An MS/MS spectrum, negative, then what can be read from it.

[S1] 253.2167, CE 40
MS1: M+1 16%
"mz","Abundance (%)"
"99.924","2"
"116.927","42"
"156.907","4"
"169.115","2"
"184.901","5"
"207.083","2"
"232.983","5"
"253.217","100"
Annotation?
Ion formula probably C16H29O2-. Possibly formed in the source. Retention 11.4 min.

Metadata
Source: Edwardsiella tarda
Mass spectrometer: Agilent 6470A
Strain: ATCC 15947
Time: 5 h
Medium: M9 minimal medium
Treatment: control (no arginine)
Material: Bacterial cells
Sample metadata: sample source: Wild-type
Dataset: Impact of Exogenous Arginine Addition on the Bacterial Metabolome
